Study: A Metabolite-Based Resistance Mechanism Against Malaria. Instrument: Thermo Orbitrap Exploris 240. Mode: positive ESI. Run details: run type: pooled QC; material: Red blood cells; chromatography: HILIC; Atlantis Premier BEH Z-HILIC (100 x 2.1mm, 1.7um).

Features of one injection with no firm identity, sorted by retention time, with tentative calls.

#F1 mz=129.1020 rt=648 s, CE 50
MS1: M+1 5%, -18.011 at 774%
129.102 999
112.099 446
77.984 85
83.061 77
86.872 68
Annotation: Ion C6H13N2O+, likely [M+H]+ of C6H12N2O; structure open. Confidence 0.72.
Ranked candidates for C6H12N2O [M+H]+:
N-(3,4,5,6-tetrahydro-2H-azepin-7-yl)hydroxylamine, ONC1=NCCCCC1, p=0.37
something else, p=0.63
Annotated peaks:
129.102 C6H13N2O+ (precursor)
83.061 C4H7N2+ (loss of C2H6O)

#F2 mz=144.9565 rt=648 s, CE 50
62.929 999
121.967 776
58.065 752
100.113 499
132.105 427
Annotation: Likely inorganic or metal-containing ion. Confidence 0.80. The spectrum may be mixed.

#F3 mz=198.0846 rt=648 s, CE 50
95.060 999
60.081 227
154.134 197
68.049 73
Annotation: Likely Citrulline, NC(=O)NCCCC(N)C(=O)O (C6H13N3O3, [M+Na]+). This ion alone may not settle the call. Confidence 0.89. The spectrum may be mixed.
Annotated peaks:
95.060 C5H7N2+
68.049 C4H6N+
60.081 C3H10N+

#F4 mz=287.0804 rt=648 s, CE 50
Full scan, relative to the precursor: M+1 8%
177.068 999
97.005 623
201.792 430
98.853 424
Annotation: Ion formula probably C9H21O6P2+.

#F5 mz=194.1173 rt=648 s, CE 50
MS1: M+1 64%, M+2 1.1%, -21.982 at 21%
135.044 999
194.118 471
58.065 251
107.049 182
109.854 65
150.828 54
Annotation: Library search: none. Formula: undetermined. Neutral losses: C3H9N to 135.044.

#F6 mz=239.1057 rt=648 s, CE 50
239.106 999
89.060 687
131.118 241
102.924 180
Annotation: Ion formula probably C8H19N2O4S+. Confidence 0.67. The spectrum may be mixed.
Ranked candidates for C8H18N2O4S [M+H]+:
4-(2-Hydroxyethyl)-1-piperazineethanesulfonic acid, O=S(=O)(O)CCN1CCN(CCO)CC1, p=0.34
something else, p=0.66
Annotated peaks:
239.106 C8H19N2O4S+ (precursor)
131.118 C6H15N2O+
89.060 C4H9O2+

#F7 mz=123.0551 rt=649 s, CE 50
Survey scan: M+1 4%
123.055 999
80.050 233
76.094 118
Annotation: Ion C6H7N2O+, likely [M+H]+ of C6H6N2O; structure open. A better scan would help confirm this. Confidence 0.78.
Ranked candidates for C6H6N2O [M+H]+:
Nicotinamide, NC(=O)c1cccnc1, p=0.39
Isonicotinamide, NC(=O)c1ccncc1, p=0.07
4H-pyrrolo[1,2-e][1,2,5]oxadiazine, C1=NOc2cccn2C1, p=0.05
something else, p=0.49
Annotated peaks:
123.055 C6H7N2O+ (precursor)
80.050 C5H6N+ (loss of HNCO)

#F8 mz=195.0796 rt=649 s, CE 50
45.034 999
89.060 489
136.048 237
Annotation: [M+H]+ of C6H14N2O3S; best candidate, uncertain: 2-piperazin-1-ylethanesulfonic acid, O=S(=O)(O)CCN1CCNCC1. A better scan would help confirm this. Confidence 0.62. The spectrum may be mixed.
Ranked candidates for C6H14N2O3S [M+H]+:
2-piperazin-1-ylethanesulfonic acid, O=S(=O)(O)CCN1CCNCC1, p=0.62
something else, p=0.38
Annotated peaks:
89.060 C4H9O2+
45.034 C2H5O+
